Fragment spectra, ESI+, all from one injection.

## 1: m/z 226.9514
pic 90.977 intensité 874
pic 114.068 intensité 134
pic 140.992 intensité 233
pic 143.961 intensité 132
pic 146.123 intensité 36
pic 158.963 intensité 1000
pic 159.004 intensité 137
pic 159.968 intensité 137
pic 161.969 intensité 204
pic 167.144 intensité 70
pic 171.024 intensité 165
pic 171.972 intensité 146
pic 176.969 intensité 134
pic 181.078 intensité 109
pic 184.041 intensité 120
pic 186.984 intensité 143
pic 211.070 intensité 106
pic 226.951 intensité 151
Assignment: Likely salt cluster ion: C3H3O6Na4+. This scan alone may not settle the call. Confidence 0.95. Elutes at 9.5 min.

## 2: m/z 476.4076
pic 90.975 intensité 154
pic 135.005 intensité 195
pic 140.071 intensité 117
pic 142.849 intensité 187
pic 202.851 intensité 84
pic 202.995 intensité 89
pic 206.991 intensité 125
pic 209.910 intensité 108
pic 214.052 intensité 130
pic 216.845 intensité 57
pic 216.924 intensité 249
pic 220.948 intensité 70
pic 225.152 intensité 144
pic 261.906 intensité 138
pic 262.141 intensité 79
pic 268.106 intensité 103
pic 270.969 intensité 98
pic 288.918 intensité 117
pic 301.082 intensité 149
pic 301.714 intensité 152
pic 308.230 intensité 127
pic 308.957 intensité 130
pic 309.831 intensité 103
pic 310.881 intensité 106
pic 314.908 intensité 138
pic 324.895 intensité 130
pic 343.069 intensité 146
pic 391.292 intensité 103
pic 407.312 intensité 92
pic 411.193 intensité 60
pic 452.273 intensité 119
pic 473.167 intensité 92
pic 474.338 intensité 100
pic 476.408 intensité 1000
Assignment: Tentative composition C28H55NNaO3+. Another ion of the same compound would help confirm this. Some main peaks are unassigned, so the spectrum may be mixed. Elutes at 9.5 min.

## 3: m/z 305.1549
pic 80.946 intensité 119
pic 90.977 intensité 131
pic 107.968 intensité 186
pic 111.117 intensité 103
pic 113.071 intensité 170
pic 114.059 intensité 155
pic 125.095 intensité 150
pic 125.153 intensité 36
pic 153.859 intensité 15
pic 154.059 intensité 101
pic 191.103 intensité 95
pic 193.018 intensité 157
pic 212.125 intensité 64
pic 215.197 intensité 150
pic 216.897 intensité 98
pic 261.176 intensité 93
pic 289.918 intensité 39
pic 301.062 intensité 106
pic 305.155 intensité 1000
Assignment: Fragments with one fitting formula: 113.071 C5H9N2O+, 111.117 C8H15+. Elutes at 9.5 min.

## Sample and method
Species: Homo sapiens
Acquired on: maXis
Time: week 0
Material: skin swab, Face
Method: C18 positive ESI, maXis Q-TOF
Treatment: personal products before study
Clinical group: healthy
Dataset: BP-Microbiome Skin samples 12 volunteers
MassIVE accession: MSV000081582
